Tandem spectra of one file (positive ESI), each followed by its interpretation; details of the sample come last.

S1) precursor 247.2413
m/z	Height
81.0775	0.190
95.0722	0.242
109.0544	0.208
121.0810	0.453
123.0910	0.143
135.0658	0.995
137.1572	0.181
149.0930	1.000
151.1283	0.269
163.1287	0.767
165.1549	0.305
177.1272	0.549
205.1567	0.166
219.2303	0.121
Ion formula probably C18H31+. A better scan would help confirm this. Much of the strong signal is not assigned to this ion. It comes off at 9.6 min.

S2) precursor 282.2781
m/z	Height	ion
95.0852	0.074	C7H11+
97.1009	0.121	C7H13+
109.1011	0.066	C8H13+
111.1167	0.093	C8H15+
114.0912	0.099	C6H12NO+
121.1011	0.063	C9H13+
128.1070	0.085	C7H14NO+
135.1169	0.113	C10H15+
142.1227	0.062	C8H16NO+
149.1325	0.103	C11H17+
163.1482	0.072
247.2421	0.357	C18H31+ (H2O + NH3 lost)
265.2525	0.312	C18H33O+ (NH3 lost)
282.2792	1.000	C18H36NO+ precursor
Tentatively the lipid FA 18:1 amide (C18H35NO, [M+H]+). (p = 0.61). It comes off at 9.6 min.

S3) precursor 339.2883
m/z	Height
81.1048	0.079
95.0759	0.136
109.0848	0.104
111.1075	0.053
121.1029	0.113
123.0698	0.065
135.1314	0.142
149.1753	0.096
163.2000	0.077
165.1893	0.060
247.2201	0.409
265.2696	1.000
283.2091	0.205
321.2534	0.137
Composition C21H39O3+; not identified further. A better scan would help confirm this. Much of the strong signal is not assigned to this ion. It comes off at 9.6 min.

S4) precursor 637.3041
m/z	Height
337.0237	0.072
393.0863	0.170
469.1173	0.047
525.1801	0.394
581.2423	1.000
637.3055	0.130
Losses from the precursor: C4H8 to 581.2423. Tentative formulas, best first: C29H49O15+, score 0.82. If right, neutral C29H48O15, [M+H]+. Assuming C29H49O15+: peaks explained: 581.2423 C25H41O15+, 525.1801 C21H33O15+, 469.1173 C17H25O15+, 393.0863 C11H21O15+, 337.0237 C7H13O15+. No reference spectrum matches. It comes off at 8.1 min.

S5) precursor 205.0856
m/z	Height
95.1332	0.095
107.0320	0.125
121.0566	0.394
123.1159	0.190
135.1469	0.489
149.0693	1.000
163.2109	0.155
Composition C12H13O3+; not identified further. A better scan would help confirm this. Much of the strong signal is not assigned to this ion. It comes off at 9.4 min.

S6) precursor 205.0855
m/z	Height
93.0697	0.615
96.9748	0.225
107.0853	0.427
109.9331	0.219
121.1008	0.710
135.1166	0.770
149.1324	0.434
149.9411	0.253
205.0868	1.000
Composition C12H13O3+; not identified further. It comes off at 8.4 min.

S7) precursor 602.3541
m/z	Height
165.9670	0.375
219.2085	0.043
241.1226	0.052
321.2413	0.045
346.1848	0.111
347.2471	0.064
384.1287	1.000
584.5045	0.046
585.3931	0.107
Composition C34H49N3NaO5+; not identified further. A better scan would help confirm this. It comes off at 9.2 min.

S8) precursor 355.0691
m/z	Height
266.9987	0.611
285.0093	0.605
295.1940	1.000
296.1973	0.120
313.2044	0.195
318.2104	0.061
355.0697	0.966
Reads as siloxane background ion. (p = 0.95). It comes off at 8.7 min.

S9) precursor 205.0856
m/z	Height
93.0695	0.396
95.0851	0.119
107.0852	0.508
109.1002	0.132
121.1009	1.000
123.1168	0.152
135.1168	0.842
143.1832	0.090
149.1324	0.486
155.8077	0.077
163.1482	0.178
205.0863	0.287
Composition C12H13O3+; not identified further. It comes off at 8.1 min.

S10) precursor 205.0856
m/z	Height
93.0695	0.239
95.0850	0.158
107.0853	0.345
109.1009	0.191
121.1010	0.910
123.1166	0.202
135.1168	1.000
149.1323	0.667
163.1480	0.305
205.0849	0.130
Composition C12H13O3+; not identified further. It comes off at 9.4 min.

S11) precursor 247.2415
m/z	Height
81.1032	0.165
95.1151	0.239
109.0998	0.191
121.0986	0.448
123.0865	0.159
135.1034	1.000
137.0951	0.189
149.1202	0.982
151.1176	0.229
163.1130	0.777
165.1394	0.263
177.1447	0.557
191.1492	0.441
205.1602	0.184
Ion formula probably C18H31+. A better scan would help confirm this. Much of the strong signal is not assigned to this ion. It comes off at 9.4 min.

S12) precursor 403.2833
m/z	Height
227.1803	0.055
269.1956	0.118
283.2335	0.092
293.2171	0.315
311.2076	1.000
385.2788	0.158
Ion formula probably C25H39O4+. Much of the strong signal is not assigned to this ion. It comes off at 8.0 min.

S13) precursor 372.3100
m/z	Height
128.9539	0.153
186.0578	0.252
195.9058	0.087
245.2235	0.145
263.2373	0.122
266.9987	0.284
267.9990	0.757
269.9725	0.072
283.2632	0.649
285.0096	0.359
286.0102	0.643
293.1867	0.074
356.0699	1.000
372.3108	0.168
Ion formula probably C21H42NO4+. A better scan would help confirm this. It comes off at 8.5 min.

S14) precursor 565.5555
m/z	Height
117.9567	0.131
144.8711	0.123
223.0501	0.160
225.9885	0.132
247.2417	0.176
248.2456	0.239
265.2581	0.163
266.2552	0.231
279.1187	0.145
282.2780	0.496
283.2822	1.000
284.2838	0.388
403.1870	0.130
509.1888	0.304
Ion formula probably C36H71N2O2+. What was isolated is the M+2 isotope of that ion. It comes off at 9.4 min.

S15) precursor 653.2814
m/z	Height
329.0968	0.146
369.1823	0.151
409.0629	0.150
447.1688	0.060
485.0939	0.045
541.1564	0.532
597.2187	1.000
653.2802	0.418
Losses from the precursor: C4H8 to 597.2187. Tentative formulas, best first: C36H40F3N2O6+, score 0.42. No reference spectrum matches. It comes off at 9.6 min.

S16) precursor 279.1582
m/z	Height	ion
149.0231	1.000	C8H5O3+
237.2402	0.101
Likely formula C16H22O4 ([M+H]+, ion C16H23O4+). (p = 0.77). It comes off at 9.1 min.
Ranked candidates for C16H22O4 [M+H]+: Dibutyl phthalate, CCCCOC(=O)c1ccccc1C(=O)OCCCC (0.27) | Diisobutyl phthalate, CC(C)COC(=O)c1ccccc1C(=O)OCC(C)C (0.09) | Octyl hydrogen phthalate, CCCCCCCCOC(=O)c1ccccc1C(=O)O (0.07) | something else (0.57)

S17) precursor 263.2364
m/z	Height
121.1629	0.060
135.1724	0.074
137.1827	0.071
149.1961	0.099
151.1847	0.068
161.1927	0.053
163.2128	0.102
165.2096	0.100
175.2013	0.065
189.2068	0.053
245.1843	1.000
Composition C18H31O+; not identified further. A better scan would help confirm this. Much of the strong signal is not assigned to this ion. It comes off at 8.1 min.

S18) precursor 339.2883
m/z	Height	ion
95.0852	0.116	C7H11+
97.1009	0.089	C7H13+
107.0853	0.034	C8H11+
109.1010	0.090	C8H13+
111.1166	0.047	C8H15+
121.1010	0.093	C9H13+
123.1167	0.041	C9H15+
135.1168	0.101	C10H15+
139.1116	0.021	C9H15O+
149.1323	0.059	C11H17+
163.1481	0.033	C12H19+
247.2421	0.073	C18H31+ (C3H8O3 lost)
265.2523	0.126	C18H33O+ (C3H6O2 lost)
339.2890	1.000	C21H39O3+ precursor
Likely formula C21H40O4 ([M+H-H2O]+, ion C21H39O3+). (p = 0.84). It comes off at 9.6 min.

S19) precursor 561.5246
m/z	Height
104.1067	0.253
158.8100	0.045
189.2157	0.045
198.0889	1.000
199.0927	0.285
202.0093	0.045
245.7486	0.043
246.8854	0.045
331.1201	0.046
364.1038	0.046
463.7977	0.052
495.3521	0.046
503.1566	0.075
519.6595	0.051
Ion formula probably C36H67N2O2+. What was isolated is the M+2 isotope of that ion. It comes off at 8.2 min.

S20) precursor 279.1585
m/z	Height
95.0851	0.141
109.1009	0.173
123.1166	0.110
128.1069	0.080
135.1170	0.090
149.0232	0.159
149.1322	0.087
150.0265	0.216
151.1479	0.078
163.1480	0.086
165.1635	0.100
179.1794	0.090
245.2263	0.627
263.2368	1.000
Likely formula C16H22O4 ([M+H]+, ion C16H23O4+). Much of the strong signal is not assigned to this ion. It comes off at 9.3 min.

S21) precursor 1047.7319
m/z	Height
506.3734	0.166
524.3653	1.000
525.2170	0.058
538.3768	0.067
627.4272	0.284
Composition C52H109N2O14P2+; not identified further. A better scan would help confirm this. Much of the strong signal is not assigned to this ion. It comes off at 9.0 min.

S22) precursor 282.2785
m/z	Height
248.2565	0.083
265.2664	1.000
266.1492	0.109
Composition C18H36NO+; not identified further. Much of the strong signal is not assigned to this ion. It comes off at 9.3 min.

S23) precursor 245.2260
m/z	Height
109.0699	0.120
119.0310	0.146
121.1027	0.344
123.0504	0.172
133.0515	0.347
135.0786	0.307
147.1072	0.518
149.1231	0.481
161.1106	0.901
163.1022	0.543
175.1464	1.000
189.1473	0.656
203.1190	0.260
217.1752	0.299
Ion formula probably C18H29+. Possibly formed in the source. Much of the strong signal is not assigned to this ion. It comes off at 8.3 min.

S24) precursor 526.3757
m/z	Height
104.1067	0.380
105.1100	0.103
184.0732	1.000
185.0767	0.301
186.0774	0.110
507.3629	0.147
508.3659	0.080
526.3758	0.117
Composition C26H55NO7P+; not identified further. Likely class: Glycerophospholipids. What was isolated is the M+2 isotope of that ion. (p = 0.95). It comes off at 9.0 min.

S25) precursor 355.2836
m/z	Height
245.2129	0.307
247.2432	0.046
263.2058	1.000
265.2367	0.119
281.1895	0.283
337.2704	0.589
Ion formula probably C21H39O4+. A better scan would help confirm this. Much of the strong signal is not assigned to this ion. It comes off at 8.5 min.

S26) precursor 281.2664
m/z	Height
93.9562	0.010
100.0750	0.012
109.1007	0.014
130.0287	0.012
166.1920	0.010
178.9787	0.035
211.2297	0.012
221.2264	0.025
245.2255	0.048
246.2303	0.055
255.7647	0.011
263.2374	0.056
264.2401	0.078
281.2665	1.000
Composition C18H34NO+; not identified further. What was isolated is the M+1 isotope of that ion. It comes off at 8.9 min.

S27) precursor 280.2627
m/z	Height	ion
95.0852	0.036	C7H11+
97.1008	0.018	C7H13+
109.1010	0.037	C8H13+
114.0911	0.020	C6H12NO+
123.1168	0.025	C9H15+
135.1167	0.021	C10H15+
137.1325	0.021	C10H17+
149.1321	0.026	C11H17+
221.2263	0.050	C16H29+ (C2H5NO lost)
245.2264	0.142	C18H29+ (H2O + NH3 lost)
246.2294	0.036
263.2368	0.171	C18H31O+ (NH3 lost)
264.2405	0.040
280.2632	1.000	C18H34NO+ precursor
Tentatively the lipid FA 18:2 amide (C18H33NO, [M+H]+). (p = 0.68). It comes off at 8.1 min.

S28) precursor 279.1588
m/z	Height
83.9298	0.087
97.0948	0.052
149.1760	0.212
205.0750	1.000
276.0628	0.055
Composition C16H23O4+; not identified further. A better scan would help confirm this. Much of the strong signal is not assigned to this ion. It comes off at 9.4 min.

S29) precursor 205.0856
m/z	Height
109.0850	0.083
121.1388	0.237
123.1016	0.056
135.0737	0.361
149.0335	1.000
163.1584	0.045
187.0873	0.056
Composition C12H13O3+; not identified further. A better scan would help confirm this. Much of the strong signal is not assigned to this ion. It comes off at 8.1 min.

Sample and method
Sample origin: Homo sapiens
Study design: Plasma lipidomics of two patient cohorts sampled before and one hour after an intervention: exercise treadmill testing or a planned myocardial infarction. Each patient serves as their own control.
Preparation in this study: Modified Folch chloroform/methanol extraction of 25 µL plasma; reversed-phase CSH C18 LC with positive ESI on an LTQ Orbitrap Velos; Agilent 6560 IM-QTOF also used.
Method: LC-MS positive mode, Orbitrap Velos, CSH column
Material: plasma
Extract: modified Folch chloroform/methanol
Project: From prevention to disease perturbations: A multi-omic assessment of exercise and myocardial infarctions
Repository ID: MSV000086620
